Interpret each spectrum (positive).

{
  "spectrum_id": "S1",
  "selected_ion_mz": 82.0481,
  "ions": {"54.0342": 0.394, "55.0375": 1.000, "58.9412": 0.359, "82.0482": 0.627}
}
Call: Ion formula C4H5N2+; adduct and structure open. The selected precursor is its M+1 isotope peak. Elutes at 26.5 min. CE 53.

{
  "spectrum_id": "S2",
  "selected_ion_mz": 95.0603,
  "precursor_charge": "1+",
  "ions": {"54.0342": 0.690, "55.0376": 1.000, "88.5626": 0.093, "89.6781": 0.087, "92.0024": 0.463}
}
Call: Ion formula C5H7N2+; adduct and structure open. Much of the strong signal is not assigned to this ion. Elutes at 26.5 min. CE 53.

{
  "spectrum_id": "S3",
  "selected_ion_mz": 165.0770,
  "ions": {"59.0680": 0.059, "68.0558": 0.059, "69.0448": [0.093, "C3H5N2+ (loss of C4H4N2O)"], "77.0912": 0.147, "81.0445": [0.063, "C4H5N2+ (loss of C3H4N2O)"], "108.0555": [0.053, "C5H6N3+ (loss of C2H3NO)"], "120.0809": 0.051, "124.0508": [0.130, "C5H6N3O+ (loss of C2H3N)"], "165.0773": [1.000, "precursor"]}
}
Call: Ion formula probably C7H9N4O+. Elutes at 26.6 min. CE 53.

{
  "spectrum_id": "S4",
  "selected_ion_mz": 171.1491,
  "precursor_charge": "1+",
  "ions": {"55.0546": [0.338, "C4H7+ (loss of C5H12N2O)"], "56.0499": [0.125, "C3H6N+ (loss of C6H13NO)"], "69.9891": 0.097, "70.9901": 0.099, "72.0445": [1.000, "C3H6NO+ (loss of C6H13N)"], "84.0446": [0.419, "C4H6NO+ (loss of C5H13N)"], "84.0808": [0.233, "C5H10N+ (loss of C4H9NO)"], "88.0394": 0.238, "89.0711": [0.282, "C3H9N2O+ (loss of C6H10)"], "96.0218": 0.107, "105.9066": 0.125, "130.0500": 0.184, "130.0867": 0.128, "130.1596": 0.176, "171.1492": [0.489, "precursor"]}
}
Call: Tentatively 3-Cyclohexyl-1,1-dimethylurea, CN(C)C(=O)NC1CCCCC1 (C9H18N2O, [M+H]+). Elutes at 26.6 min. CE 53.
Candidates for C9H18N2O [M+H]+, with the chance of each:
- 60% 3-Cyclohexyl-1,1-dimethylurea, CN(C)C(=O)NC1CCCCC1
- 10% N,N,4,4,6-pentamethyl-5,6-dihydro-1,3-oxazin-2-amine, CC1CC(C)(C)N=C(N(C)C)O1
- 30% not listed

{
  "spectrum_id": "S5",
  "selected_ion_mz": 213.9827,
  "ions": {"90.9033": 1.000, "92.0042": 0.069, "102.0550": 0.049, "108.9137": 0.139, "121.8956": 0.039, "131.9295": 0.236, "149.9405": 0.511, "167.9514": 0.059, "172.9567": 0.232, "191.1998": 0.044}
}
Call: Likely inorganic or metal-containing ion. Elutes at 26.6 min. CE 53.

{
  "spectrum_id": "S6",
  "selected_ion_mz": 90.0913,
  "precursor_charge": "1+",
  "ions": {"56.0499": 0.023, "57.0576": 0.028, "70.0653": 0.110, "72.0809": [1.000, "C4H10N+ (loss of H2O)"], "90.0915": [0.562, "precursor"]}
}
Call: Likely Dimethylethanolamine, CN(C)CCO (C4H11NO, [M+H]+). Likely class: Organonitrogen compounds. Elutes at 26.6 min. CE 53.
Candidates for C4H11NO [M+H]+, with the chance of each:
- 77% Dimethylethanolamine, CN(C)CCO
- 23% not listed

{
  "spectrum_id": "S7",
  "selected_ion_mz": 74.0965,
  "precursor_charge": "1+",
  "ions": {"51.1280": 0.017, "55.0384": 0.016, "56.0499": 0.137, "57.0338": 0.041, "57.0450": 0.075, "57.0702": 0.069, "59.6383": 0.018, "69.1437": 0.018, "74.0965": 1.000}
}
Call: Ion formula C4H12N+; adduct and structure open. Elutes at 26.6 min. CE 53.

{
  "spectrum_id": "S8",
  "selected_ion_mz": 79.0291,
  "ions": {"52.0186": [1.000, "C3H2N+ (loss of HCN)"], "53.0026": 0.054, "79.0291": [0.080, "precursor"]}
}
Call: Ion C4H3N2+, likely [M+H]+ of C4H2N2; structure open. Elutes at 26.6 min. CE 53.

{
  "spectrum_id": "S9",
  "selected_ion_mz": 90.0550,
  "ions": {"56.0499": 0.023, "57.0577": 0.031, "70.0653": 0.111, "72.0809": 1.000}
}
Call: Ion formula C3H8NO2+; adduct and structure open. Much of the strong signal is not assigned to this ion. The spectrum may be mixed. Elutes at 26.7 min. CE 53.

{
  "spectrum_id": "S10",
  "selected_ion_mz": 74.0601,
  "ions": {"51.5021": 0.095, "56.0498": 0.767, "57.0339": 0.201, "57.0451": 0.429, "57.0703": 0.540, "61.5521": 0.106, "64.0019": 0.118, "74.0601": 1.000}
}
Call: Ion formula C3H8NO+; adduct and structure open. A better scan would help confirm this. The spectrum may be mixed. Elutes at 26.7 min. CE 53.

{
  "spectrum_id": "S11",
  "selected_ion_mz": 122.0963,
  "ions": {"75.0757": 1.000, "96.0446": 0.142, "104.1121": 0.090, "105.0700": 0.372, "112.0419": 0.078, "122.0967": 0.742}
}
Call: Ion formula probably C8H12N+. The spectrum may be mixed. Elutes at 26.7 min. CE 53.

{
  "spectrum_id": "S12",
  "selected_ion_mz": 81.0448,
  "ions": {"53.9979": 0.446, "54.0342": [1.000, "C3H4N+ (loss of HCN)"], "81.0448": [0.562, "precursor"]}
}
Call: Ion formula probably C4H5N2+. Elutes at 26.7 min. CE 53.
Candidates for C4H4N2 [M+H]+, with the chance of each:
- 14% Pyrimidine, c1cncnc1
- 7% Pyrazine, c1cnccn1
- 79% not listed

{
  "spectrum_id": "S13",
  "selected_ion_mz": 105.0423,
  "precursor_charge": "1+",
  "ions": {"59.0687": 0.264, "62.0262": 0.089, "64.0160": [1.000, "C2H3NNa+ (loss of C2H3N)"], "66.9643": 0.076, "69.9013": 0.086, "77.0512": 0.076, "92.0017": 0.102}
}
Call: Ion formula probably C4H6N2Na+. A better scan would help confirm this. Elutes at 26.7 min. CE 53.

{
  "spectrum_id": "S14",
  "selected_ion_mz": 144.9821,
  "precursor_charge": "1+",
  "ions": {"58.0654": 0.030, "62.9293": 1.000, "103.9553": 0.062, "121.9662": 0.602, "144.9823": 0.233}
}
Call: Likely inorganic or metal-containing ion. Elutes at 26.7 min. CE 53.

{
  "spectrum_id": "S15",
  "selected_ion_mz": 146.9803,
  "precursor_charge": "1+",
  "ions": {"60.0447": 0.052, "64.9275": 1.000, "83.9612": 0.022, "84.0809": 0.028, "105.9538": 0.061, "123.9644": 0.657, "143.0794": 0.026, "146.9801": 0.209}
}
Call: Likely inorganic or metal-containing ion. Elutes at 26.7 min. CE 53.

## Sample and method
Sample origin: Mus musculus
MS platform: Thermo Q Exactive Orbitrap
Preparation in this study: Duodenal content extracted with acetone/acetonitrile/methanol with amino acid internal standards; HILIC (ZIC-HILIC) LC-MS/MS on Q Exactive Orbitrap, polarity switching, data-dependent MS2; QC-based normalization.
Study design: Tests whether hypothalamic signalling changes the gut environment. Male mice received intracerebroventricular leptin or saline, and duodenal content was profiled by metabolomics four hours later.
Material: duodenum intestinal content
Time: 4 h after injection
Treatment: vehicle (saline)
Sample: treatment group: Vehicle
Project: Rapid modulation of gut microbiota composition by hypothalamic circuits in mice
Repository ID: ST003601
